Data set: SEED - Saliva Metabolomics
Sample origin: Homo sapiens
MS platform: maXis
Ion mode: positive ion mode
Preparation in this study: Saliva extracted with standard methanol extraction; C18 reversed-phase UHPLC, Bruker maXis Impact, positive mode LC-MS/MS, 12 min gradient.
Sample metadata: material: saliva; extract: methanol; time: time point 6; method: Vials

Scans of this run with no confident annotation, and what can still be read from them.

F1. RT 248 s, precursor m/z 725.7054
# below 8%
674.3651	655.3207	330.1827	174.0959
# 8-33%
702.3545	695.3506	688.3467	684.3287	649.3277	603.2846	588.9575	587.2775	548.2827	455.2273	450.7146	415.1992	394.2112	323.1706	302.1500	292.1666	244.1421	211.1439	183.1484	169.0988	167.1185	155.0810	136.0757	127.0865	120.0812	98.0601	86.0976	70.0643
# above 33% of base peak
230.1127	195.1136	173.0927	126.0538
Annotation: Small ions: 173.0927 C7H13N2O3+, 120.0812 C8H10N+. Possible markers: 120.0812 (phenylalanine immonium). No formula scored well. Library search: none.

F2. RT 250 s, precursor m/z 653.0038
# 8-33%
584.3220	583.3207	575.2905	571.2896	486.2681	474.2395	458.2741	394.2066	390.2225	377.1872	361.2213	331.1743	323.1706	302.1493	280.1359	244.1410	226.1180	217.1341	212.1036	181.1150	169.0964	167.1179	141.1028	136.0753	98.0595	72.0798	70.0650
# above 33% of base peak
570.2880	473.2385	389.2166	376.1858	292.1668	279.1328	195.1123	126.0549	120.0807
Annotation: Small ions: 141.1028 C7H13N2O+, 120.0807 C8H10N+, 70.0650 C4H8N+. Possible markers: 120.0807 (phenylalanine immonium), 70.0650 (proline immonium). No formula scored well. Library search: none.

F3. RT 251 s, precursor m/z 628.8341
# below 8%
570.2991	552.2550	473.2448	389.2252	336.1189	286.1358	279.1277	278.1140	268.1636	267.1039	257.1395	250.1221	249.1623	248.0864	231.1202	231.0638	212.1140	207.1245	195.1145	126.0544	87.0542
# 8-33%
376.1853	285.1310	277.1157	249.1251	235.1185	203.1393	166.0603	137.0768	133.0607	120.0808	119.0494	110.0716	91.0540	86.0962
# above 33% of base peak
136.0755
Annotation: Small ions: 120.0808 C8H10N+, 110.0716 C5H8N3+, 91.0540 C7H7+, 86.0962 C5H12N+. Possible markers: 120.0808 (phenylalanine immonium), 110.0716 (histidine immonium), 86.0962 (leucine or isoleucine immonium). No formula scored well. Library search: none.

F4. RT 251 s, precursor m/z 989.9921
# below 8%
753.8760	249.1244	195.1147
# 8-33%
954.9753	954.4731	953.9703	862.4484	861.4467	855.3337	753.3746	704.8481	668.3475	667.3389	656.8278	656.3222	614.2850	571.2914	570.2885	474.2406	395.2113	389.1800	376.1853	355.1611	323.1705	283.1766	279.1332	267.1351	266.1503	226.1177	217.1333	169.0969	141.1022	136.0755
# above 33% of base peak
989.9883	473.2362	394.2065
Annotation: Neutral losses: 2 H2O to 953.9703. No formula scored well. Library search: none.

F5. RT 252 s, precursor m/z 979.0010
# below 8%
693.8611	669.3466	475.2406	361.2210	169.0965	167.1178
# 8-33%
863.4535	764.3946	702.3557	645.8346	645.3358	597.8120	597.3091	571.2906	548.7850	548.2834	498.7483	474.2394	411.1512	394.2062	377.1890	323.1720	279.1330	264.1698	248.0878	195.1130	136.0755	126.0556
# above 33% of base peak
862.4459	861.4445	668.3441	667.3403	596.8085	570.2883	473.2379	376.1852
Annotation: Small ions: 126.0556 C6H8NO2+. No formula scored well. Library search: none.

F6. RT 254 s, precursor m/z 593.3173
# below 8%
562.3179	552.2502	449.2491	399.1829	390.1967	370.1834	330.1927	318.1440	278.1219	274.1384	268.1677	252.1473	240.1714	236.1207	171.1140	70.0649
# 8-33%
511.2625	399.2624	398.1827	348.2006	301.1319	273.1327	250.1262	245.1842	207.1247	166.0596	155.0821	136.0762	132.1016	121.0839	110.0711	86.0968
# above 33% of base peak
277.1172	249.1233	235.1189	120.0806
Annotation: Small ions: 136.0762 C8H10NO+, 120.0806 C8H10N+, 110.0711 C5H8N3+, 86.0968 C5H12N+, 70.0649 C4H8N+. Possible markers: 136.0762 (tyrosine immonium), 120.0806 (phenylalanine immonium), 110.0711 (histidine immonium). No formula scored well. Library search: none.

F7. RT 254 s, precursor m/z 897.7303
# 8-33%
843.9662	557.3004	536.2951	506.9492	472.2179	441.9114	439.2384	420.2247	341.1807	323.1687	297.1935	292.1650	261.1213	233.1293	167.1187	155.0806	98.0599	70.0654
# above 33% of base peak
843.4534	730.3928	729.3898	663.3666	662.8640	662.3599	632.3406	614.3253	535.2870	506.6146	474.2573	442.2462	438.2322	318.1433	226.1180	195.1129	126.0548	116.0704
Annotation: Small ions: 167.1187 C9H15N2O+, 116.0704 C5H10NO2+, 70.0654 C4H8N+. Possible markers: 70.0654 (proline immonium). No formula scored well. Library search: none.

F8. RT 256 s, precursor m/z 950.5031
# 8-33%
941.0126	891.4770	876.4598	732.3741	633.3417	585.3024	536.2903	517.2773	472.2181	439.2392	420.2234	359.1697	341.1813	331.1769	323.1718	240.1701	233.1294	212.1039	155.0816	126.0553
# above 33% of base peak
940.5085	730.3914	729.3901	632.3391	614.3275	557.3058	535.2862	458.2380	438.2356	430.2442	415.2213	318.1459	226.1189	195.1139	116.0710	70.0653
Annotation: Small ions: 116.0710 C5H10NO2+, 70.0653 C4H8N+. Possible markers: 70.0653 (proline immonium). No formula scored well. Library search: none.

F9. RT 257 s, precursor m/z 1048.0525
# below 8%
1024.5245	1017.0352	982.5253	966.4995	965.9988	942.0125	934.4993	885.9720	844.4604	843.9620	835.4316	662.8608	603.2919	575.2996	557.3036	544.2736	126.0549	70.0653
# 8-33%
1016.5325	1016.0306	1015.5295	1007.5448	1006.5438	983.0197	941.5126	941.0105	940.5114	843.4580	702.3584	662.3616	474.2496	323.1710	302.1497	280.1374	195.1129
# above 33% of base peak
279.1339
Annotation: Neutral losses: CH4O to 1016.0306. Small ions: 70.0653 C4H8N+. No formula scored well. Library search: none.

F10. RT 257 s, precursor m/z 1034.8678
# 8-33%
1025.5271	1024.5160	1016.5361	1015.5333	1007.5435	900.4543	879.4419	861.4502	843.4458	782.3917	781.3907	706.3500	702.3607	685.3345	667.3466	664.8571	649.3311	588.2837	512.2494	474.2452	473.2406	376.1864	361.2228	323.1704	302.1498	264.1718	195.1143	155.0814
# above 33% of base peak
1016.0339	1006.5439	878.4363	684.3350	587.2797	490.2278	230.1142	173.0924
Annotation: Small ions: 173.0924 C7H13N2O3+. No formula scored well. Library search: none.

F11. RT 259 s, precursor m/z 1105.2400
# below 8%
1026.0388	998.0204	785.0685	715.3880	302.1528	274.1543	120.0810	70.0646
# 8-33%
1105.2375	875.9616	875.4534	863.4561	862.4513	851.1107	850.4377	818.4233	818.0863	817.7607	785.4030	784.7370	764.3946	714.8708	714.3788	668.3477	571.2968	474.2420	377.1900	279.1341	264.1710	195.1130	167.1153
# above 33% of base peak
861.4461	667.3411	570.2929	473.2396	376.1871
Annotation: Small ions: 120.0810 C8H10N+, 70.0646 C4H8N+. No formula scored well. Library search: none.

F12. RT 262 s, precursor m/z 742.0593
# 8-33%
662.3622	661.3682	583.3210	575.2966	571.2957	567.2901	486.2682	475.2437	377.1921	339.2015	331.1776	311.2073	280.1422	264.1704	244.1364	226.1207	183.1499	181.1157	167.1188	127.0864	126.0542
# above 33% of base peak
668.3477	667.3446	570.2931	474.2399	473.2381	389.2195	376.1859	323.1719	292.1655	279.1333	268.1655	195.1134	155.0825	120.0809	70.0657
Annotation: Small ions: 167.1188 C9H15N2O+, 120.0809 C8H10N+, 70.0657 C4H8N+. Possible markers: 120.0809 (phenylalanine immonium), 70.0657 (proline immonium). No formula scored well. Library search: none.

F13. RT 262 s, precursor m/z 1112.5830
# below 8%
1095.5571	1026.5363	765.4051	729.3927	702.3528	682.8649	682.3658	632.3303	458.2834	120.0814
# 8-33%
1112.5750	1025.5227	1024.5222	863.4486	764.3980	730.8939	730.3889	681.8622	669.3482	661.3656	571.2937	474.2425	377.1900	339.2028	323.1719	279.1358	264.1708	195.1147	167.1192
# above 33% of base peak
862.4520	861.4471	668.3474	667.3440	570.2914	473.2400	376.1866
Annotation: Small ions: 167.1192 C9H15N2O+, 120.0814 C8H10N+. No formula scored well. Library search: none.

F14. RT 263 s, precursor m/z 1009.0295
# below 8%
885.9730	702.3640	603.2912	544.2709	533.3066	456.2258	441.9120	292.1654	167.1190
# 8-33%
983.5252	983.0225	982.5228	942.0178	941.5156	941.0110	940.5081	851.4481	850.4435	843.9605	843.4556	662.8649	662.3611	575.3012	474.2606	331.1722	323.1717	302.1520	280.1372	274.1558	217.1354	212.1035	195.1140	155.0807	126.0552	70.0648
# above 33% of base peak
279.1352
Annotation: Small ions: 167.1190 C9H15N2O+, 70.0648 C4H8N+. No formula scored well. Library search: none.

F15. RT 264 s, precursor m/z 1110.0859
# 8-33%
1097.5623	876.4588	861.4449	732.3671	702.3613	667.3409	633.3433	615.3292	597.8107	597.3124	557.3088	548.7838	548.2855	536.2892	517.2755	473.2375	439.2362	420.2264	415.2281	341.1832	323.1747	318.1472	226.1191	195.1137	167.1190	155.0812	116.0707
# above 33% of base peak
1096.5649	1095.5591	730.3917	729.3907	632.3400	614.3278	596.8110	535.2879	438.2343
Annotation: Small ions: 167.1190 C9H15N2O+, 116.0707 C5H10NO2+. No formula scored well. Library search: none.

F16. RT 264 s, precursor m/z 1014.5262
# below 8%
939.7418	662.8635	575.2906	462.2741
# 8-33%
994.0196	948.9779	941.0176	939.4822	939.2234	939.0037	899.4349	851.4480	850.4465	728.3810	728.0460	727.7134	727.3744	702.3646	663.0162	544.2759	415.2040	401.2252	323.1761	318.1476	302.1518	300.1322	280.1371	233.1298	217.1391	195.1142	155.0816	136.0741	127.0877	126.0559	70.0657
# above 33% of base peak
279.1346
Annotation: Small ions: 127.0877 C6H11N2O+, 126.0559 C6H8NO2+, 70.0657 C4H8N+. No formula scored well. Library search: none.
